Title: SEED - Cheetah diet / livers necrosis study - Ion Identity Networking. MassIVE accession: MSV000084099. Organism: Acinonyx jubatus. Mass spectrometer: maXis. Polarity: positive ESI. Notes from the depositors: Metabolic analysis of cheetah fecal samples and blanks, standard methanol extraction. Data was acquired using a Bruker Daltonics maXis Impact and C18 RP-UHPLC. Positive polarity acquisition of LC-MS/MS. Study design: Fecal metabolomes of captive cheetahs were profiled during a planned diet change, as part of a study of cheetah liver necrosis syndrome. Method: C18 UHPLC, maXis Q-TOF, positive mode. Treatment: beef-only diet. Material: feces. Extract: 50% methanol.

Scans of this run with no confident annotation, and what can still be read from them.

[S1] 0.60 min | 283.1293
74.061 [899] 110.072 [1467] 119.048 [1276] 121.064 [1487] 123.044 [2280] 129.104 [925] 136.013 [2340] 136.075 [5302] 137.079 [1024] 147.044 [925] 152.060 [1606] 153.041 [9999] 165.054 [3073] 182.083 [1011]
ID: Best ion formula, uncertain: C13H19N2O5+.
Ranked candidates for C13H18N2O5 [M+H]+: Thr-Tyr, CC(O)C(N)C(=O)NC(Cc1ccc(O)cc1)C(=O)O, p=21%; other, p=79%
Peaks: m/z 119.048 C8H7O+; m/z 121.064 C8H9O+; m/z 123.044 C7H7O2+; m/z 136.075 C8H10NO+; m/z 147.044 C9H7O2+; m/z 153.041 C7H7NO3+•; m/z 165.054 C9H9O3+; m/z 182.083 C12H10N2+•

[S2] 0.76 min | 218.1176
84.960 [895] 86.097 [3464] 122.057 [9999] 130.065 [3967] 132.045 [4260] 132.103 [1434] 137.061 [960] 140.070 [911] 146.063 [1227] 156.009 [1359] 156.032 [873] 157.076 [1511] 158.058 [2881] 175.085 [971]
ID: Small ions: 157.076 C10H9N2+, 140.070 C7H10NO2+, 130.065 C9H8N+, 86.097 C5H12N+.

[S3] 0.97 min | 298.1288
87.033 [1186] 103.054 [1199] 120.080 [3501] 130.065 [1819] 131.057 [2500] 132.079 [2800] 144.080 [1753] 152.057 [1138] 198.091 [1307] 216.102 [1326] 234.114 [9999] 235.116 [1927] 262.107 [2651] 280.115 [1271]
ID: Best ion formula, uncertain: C14H20NO6+. This spectrum alone may not be enough to confirm it.

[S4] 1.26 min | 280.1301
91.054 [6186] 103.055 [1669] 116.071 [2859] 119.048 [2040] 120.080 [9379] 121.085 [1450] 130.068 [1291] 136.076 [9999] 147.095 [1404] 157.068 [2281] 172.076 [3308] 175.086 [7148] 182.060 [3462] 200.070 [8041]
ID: Tentatively asparaginyl-phenylalanine, NC(=O)CC(N)C(=O)NC(Cc1ccccc1)C(=O)O or a related isomer (C13H17N3O4, [M+H]+).
Ranked candidates for C13H17N3O4 [M+H]+: asparaginyl-phenylalanine, NC(=O)CC(N)C(=O)NC(Cc1ccccc1)C(=O)O, p=56%; other, p=44%
Peaks: m/z 91.054 C7H7+; m/z 103.055 C8H7+; m/z 116.071 C5H10NO2+; m/z 119.048 C6H5N3+•; m/z 120.080 C8H10N+; m/z 136.076 C8H10NO+; m/z 172.076 C11H10NO+; m/z 175.086 C10H11N2O+; m/z 182.060 C12H8NO+ (loss of CH10N2O3); m/z 200.070 C12H10NO2+ (loss of CH8N2O2)

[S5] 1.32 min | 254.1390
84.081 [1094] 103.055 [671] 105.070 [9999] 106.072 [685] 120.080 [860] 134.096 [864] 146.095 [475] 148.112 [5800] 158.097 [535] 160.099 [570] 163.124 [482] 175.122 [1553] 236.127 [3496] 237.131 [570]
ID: Ion C13H20NO4+, likely [M+H]+ of C13H19NO4; structure open.
Peaks: m/z 84.081 C5H10N+; m/z 103.055 C8H7+; m/z 105.070 C8H9+; m/z 120.080 C8H10N+; m/z 134.096 C9H12N+; m/z 148.112 C10H14N+; m/z 158.097 C11H12N+ (loss of C2H8O4)

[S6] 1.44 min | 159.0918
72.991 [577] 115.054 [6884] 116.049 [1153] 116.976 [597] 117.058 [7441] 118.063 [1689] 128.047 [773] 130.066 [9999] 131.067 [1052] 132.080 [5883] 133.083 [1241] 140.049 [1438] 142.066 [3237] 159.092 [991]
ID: Best ion formula, uncertain: C10H11N2+. This spectrum alone may not be enough to confirm it.
Ranked candidates for C10H10N2 [M+H]+: Nicotyrine, Cn1cccc1-c1cccnc1, p=7%; 1,5-Naphthalenediamine, Nc1cccc2c(N)cccc12, p=4%; 2-methyl-8-quinolinamine, Cc1ccc2cccc(N)c2n1, p=3%; other, p=86%
Peaks: m/z 115.054 C9H7+ (loss of CH4N2); m/z 116.049 C8H6N+ (loss of C2H5N); m/z 117.058 C8H7N+•; m/z 130.066 C9H8N+ (loss of CH3N); m/z 132.080 C9H10N+ (loss of HCN); m/z 159.092 C10H11N2+ precursor

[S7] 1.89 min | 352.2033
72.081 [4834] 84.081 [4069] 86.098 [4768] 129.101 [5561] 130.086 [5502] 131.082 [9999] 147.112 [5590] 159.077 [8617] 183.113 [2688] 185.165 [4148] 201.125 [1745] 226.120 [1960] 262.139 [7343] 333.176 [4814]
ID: Small ions: 159.077 C6H11N2O3+, 131.082 C5H11N2O2+, 130.086 C6H12NO2+, 84.081 C5H10N+.

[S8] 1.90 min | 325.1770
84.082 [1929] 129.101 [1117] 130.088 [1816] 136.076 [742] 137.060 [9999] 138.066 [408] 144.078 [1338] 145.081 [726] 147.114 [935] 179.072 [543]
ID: Small ions: 137.060 C8H9O2+, 136.076 C8H10NO+. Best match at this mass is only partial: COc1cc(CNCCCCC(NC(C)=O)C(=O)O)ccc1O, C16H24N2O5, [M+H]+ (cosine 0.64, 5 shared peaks).

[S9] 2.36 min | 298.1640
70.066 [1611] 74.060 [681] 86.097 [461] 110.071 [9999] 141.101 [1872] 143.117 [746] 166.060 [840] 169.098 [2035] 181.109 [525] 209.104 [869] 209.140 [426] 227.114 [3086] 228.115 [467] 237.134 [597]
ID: Small ions: 110.071 C5H8N3+, 74.060 C3H8NO+.

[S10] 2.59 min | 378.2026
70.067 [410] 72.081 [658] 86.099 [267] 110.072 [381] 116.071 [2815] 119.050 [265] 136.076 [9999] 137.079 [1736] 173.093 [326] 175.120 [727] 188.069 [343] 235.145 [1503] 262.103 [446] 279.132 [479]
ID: [M+H]+ of C19H27N3O5; probably Tyr-Val-Pro, CC(C)C(NC(=O)C(N)Cc1ccc(O)cc1)C(=O)N1CCCC1C(=O)O or a near isomer. Likely class: Carboxylic acids and derivatives.
Ranked candidates for C19H27N3O5 [M+H]+: Tyr-Val-Pro, CC(C)C(NC(=O)C(N)Cc1ccc(O)cc1)C(=O)N1CCCC1C(=O)O, p=76%; other, p=24%
Peaks: m/z 72.081 C4H10N+; m/z 116.071 C5H10NO2+; m/z 136.076 C8H10NO+; m/z 235.145 C13H19N2O2+

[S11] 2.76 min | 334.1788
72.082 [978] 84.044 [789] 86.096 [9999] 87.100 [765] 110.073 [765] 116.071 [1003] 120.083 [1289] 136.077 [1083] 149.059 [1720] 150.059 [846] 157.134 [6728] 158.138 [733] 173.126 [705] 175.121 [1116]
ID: Tentatively Ala-Leu-Met, CSCCC(NC(=O)C(CC(C)C)NC(=O)C(C)N)C(=O)O or a related isomer (C14H27N3O4S, [M+H]+).
Ranked candidates for C14H27N3O4S [M+H]+: Ala-Leu-Met, CSCCC(NC(=O)C(CC(C)C)NC(=O)C(C)N)C(=O)O, p=13%; Ala-Ile-Met, CCC(C)C(NC(=O)C(C)N)C(=O)NC(CCSC)C(=O)O, p=12%; other, p=75%
Peaks: m/z 84.044 C4H6NO+; m/z 86.096 C5H12N+; m/z 116.071 C5H10NO2+; m/z 149.059 C9H9O2+; m/z 150.059 C5H12NO2S+; m/z 157.134 C8H17N2O+

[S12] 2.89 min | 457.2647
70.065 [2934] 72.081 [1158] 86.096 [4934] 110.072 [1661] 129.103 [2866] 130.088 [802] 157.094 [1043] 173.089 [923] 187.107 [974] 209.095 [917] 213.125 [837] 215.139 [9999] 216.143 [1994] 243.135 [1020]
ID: Best ion formula, uncertain: C21H37N4O7+. A better scan would help confirm this.
Peaks: m/z 70.065 C4H8N+; m/z 72.081 C4H10N+; m/z 86.096 C5H12N+; m/z 110.072 C5H8N3+; m/z 129.103 C6H13N2O+; m/z 215.139 C10H19N2O3+

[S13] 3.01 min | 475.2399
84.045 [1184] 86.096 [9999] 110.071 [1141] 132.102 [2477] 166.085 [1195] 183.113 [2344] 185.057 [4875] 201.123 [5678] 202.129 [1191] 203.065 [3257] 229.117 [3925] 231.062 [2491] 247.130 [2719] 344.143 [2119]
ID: Best ion formula, uncertain: C20H35N4O9+.
Peaks: m/z 84.045 C4H6NO+; m/z 86.096 C5H12N+; m/z 110.071 C5H8N3+; m/z 132.102 C6H14NO2+; m/z 166.085 C7H10N4O+•; m/z 183.113 C9H15N2O2+; m/z 185.057 C7H9N2O4+; m/z 201.123 C9H17N2O3+; m/z 231.062 C8H11N2O6+; m/z 247.130 C10H19N2O5+

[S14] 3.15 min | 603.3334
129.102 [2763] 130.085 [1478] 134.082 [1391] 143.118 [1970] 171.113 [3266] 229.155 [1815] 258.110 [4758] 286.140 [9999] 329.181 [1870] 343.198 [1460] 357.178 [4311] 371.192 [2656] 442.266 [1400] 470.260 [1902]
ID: Small ions: 171.113 C8H15N2O2+, 143.118 C7H15N2O+, 134.082 C5H12NO3+, 129.102 C6H13N2O+.

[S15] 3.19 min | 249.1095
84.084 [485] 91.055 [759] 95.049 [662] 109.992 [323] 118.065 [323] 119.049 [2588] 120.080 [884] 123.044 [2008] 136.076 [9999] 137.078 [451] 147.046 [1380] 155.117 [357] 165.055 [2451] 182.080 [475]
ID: The ion is C12H18NaO4+. Another ion of the same compound would help confirm this. Some main peaks are unassigned, so the spectrum may be mixed.

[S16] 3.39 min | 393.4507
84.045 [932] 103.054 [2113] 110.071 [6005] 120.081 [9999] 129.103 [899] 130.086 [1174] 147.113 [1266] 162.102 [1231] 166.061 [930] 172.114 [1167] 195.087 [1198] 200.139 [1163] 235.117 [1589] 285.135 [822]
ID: Small ions: 162.102 C9H12N3+, 147.113 C6H15N2O2+, 130.086 C6H12NO2+, 129.103 C6H13N2O+, 120.081 C8H10N+, 110.071 C5H8N3+, 103.054 C8H7+, 84.045 C4H6NO+.

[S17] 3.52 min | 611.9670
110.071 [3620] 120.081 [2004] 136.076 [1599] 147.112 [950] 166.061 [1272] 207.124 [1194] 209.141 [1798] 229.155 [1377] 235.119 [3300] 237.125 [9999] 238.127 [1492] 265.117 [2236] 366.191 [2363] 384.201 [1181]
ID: Small ions: 136.076 C8H10NO+, 120.081 C8H10N+, 110.071 C5H8N3+.

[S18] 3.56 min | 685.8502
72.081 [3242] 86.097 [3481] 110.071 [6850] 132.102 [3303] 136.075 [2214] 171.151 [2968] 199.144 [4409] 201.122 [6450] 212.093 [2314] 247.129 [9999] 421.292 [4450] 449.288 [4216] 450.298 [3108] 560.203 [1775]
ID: Small ions: 132.102 C6H14NO2+, 110.071 C5H8N3+, 72.081 C4H10N+.

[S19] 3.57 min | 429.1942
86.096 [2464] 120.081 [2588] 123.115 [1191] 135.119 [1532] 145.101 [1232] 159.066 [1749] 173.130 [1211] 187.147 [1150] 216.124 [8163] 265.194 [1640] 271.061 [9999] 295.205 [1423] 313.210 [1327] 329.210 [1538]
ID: Small ions: 159.066 C7H11O4+, 120.081 C8H10N+, 86.096 C5H12N+.

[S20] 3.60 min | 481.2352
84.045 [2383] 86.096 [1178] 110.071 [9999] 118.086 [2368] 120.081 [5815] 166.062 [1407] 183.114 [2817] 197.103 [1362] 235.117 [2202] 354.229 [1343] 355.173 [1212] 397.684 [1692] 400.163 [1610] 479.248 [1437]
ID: Small ions: 120.081 C8H10N+, 110.071 C5H8N3+.

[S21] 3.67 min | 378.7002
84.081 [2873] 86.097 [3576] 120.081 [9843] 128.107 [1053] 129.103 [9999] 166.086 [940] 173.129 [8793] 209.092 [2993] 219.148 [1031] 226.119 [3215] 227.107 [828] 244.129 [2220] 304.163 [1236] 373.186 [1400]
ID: Small ions: 173.129 C8H17N2O2+, 129.103 C6H13N2O+, 128.107 C7H14NO+, 120.081 C8H10N+, 86.097 C5H12N+, 84.081 C5H10N+.

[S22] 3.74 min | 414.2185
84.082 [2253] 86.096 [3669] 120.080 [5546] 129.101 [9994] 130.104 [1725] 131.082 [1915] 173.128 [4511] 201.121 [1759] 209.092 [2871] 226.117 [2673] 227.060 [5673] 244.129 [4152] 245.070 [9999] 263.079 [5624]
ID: Small ions: 173.128 C8H17N2O2+, 131.082 C5H11N2O2+, 86.096 C5H12N+.

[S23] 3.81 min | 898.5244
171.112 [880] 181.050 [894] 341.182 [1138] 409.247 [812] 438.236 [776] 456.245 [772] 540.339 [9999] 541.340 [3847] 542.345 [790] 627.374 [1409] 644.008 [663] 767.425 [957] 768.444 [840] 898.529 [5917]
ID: Best ion formula, uncertain: C41H72N9O13+.
Peaks: m/z 181.050 C9H9O4+; m/z 341.182 C15H25N4O5+; m/z 409.247 C21H29N8O+; m/z 768.444 C31H62N9O13+; m/z 898.529 C41H72N9O13+ precursor

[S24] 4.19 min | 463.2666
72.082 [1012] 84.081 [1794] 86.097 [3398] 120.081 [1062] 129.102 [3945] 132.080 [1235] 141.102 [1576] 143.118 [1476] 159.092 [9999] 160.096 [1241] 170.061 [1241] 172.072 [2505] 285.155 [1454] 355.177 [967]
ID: Small ions: 172.072 C6H10N3O3+, 159.092 C10H11N2+, 143.118 C7H15N2O+, 129.102 C6H13N2O+, 86.097 C5H12N+, 84.081 C5H10N+.

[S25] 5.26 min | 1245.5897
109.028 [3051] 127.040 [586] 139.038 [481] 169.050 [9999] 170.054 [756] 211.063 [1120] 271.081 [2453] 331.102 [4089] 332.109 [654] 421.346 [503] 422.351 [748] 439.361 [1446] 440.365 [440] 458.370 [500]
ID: Tentatively Soyasaponin Ah, CC(=O)OCC1OC(OC2C(O)COC(OC3C(O)C(C)(C)CC4C5=CCC6C7(C)CCC(OC8OC(C(=O)O)C(O)C(O)C8OC8OCC(O)C(O)C8O)C(C)(CO)C7CCC6(C)C5(C)CCC43C)C2O)C(OC(C)=O)C(OC(C)=O)C1OC(C)=O or a related isomer (C60H92O27, [M+H]+).
Ranked candidates for C60H92O27 [M+H]+: Soyasaponin Ah, CC(=O)OCC1OC(OC2C(O)COC(OC3C(O)C(C)(C)CC4C5=CCC6C7(C)CCC(OC8OC(C(=O)O)C(O)C(O)C8OC8OCC(O)C(O)C8O)C(C)(CO)C7CCC6(C)C5(C)CCC43C)C2O)C(OC(C)=O)C(OC(C)=O)C1OC(C)=O, p=69%; other, p=31%
Peaks: m/z 109.028 C6H5O2+; m/z 127.040 C6H7O3+; m/z 139.038 C7H7O3+; m/z 169.050 C8H9O4+; m/z 271.081 C12H15O7+; m/z 331.102 C14H19O9+; m/z 421.346 C30H45O+

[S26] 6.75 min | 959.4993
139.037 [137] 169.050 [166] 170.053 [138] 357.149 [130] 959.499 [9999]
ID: Best ion formula, uncertain: C49H76NaO17+. A better scan would help confirm this.
Peaks: m/z 139.037 C5H8NaO3+; m/z 169.050 C8H9O4+; m/z 357.149 C24H21O3+; m/z 959.499 C49H76NaO17+ precursor
